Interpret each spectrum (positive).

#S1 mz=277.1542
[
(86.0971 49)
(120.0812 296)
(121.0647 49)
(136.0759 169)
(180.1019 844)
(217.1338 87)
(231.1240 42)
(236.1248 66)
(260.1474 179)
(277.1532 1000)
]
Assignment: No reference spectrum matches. Formula candidates: C15H21N2O3+ (score 0.49, explains 76%). Mass differences fit C2H4O2 to 217.1338. By mass alone: 136.0759 C8H10NO+, 121.0647 C8H9O+, 120.0812 C8H10N+, 86.0971 C5H12N+. Often a marker: 136.0759 (tyrosine immonium), 120.0812 (phenylalanine immonium); isomers are possible. RT 8.5 min.

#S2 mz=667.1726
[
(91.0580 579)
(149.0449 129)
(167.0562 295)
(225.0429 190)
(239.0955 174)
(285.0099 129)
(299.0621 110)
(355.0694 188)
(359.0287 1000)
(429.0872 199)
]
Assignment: Likely siloxane background ion. Estimated probability 0.95. RT 8.6 min.

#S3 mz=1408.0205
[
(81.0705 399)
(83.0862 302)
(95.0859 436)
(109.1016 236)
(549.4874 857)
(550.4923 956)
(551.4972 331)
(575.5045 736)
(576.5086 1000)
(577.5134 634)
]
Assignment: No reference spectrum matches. Formula: undetermined. By mass alone: 109.1016 C8H13+, 95.0859 C7H11+, 83.0862 C6H11+, 81.0705 C6H9+. RT 8.7 min.

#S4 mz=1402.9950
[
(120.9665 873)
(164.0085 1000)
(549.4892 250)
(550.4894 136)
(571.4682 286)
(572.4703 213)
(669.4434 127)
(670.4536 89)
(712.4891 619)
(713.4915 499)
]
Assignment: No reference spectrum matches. Formula: undetermined. RT 8.7 min.

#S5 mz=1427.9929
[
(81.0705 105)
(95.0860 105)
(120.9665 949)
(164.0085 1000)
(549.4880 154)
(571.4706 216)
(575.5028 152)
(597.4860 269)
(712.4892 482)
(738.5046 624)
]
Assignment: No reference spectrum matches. Formula: undetermined. By mass alone: 95.0860 C7H11+, 81.0705 C6H9+. RT 8.7 min.

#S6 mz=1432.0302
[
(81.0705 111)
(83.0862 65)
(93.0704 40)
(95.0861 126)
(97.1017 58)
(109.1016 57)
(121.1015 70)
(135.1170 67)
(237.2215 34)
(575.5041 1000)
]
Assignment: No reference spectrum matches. Formula: undetermined. By mass alone: 135.1170 C10H15+, 121.1015 C9H13+, 109.1016 C8H13+, 97.1017 C7H13+, 95.0861 C7H11+, 83.0862 C6H11+, 81.0705 C6H9+. RT 8.8 min.

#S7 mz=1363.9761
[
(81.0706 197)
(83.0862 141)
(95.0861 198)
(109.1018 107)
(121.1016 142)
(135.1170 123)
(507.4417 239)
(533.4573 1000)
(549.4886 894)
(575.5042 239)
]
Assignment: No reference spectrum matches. Formula: undetermined. By mass alone: 135.1170 C10H15+, 121.1016 C9H13+, 109.1018 C8H13+, 95.0861 C7H11+, 83.0862 C6H11+, 81.0706 C6H9+. RT 8.8 min.

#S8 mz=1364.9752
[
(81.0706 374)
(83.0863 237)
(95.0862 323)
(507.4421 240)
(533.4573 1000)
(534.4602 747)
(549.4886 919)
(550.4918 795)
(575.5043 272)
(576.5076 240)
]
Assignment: Ion formula C72H140N3O16P2+; adduct and structure open. This ion alone may not settle the call. Some main peaks are unassigned, so the spectrum may be mixed. RT 8.8 min.

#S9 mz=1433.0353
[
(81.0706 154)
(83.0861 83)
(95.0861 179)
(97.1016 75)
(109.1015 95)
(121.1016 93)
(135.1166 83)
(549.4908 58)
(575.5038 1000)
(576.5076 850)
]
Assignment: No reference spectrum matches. Formula: undetermined. By mass alone: 135.1166 C10H15+, 121.1016 C9H13+, 109.1015 C8H13+, 97.1016 C7H13+, 95.0861 C7H11+, 83.0861 C6H11+, 81.0706 C6H9+. RT 8.8 min.

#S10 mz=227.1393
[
(86.0607 192) (C4H8NO+)
(86.0970 798) (C5H12N+)
(114.0917 92) (C6H12NO+)
(114.9566 104)
(117.9806 114)
(161.9697 172)
(162.9738 105)
(181.1335 119) (C10H17N2O+ (CH2O2 lost))
(182.1541 111)
(227.1393 1000) (C11H19N2O3+ precursor)
]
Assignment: C11H19N2O3+; most likely C11H18N2O3 as [M+H]+. No structure assigned. Estimated probability 0.81. RT 8.8 min.
Candidates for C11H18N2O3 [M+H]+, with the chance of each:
cyclo(L-Leu-L-4-Hyp), CC(C)CC1NC(=O)C2CC(O)CN2C1=O 0.15
CC(C)CC1NC(=O)C2C(O)CCN2C1=O 0.11
CCC(C)C1NC(=O)C2CC(O)CN2C1=O 0.06
CCC(C)C1NC(=O)C2C(O)CCN2C1=O 0.04
CC(C)CC1N=C(O)C2CCC(O)N2C1=O 0.03
not listed 0.61

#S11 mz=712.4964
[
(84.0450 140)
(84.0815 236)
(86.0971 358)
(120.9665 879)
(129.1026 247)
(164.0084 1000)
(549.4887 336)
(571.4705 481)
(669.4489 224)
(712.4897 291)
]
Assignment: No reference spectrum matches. Formula: undetermined. By mass alone: 129.1026 C6H13N2O+, 86.0971 C5H12N+, 84.0815 C5H10N+, 84.0450 C4H6NO+. Often a marker: 86.0971 (leucine or isoleucine immonium), 84.0815 (lysine or pipecolate immonium); isomers are possible. RT 8.9 min.

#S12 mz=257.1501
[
(84.0450 83) (C4H6NO+)
(86.0971 202) (C5H12N+)
(98.0606 1000) (C5H8NO+)
(126.0553 665) (C6H8NO2+)
(129.0663 199) (C5H9N2O2+)
(181.1331 105) (C10H17N2O+ (C2H4O3 lost))
(197.1290 525) (C10H17N2O2+ (C2H4O2 lost))
(211.1442 512) (C11H19N2O2+ (CH2O2 lost))
(225.1237 333) (C11H17N2O3+ (CH4O lost))
(257.1523 88) (C12H21N2O4+ precursor)
]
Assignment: Ion formula probably C12H21N2O4+. The call may need more than this one scan. Estimated probability 0.66. RT 10.0 min.
Candidates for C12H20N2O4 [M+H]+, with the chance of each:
CCC(C)C(NC(=O)C1CCCN1C=O)C(=O)O (in silico) 0.06
CCC(C)C(NC(=O)CN1CCCC1=O)C(=O)O 0.03
CC(C)CC(NC(=O)C1CCCN1C=O)C(=O)O (in silico) 0.03
not listed 0.88

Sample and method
Organism or sample type: Alteromonas
Acquired on: Q Exactive
Genotype: wild type
Extract: PPL SPE, acidified to pH 2
Medium: iron-supplemented medium
Data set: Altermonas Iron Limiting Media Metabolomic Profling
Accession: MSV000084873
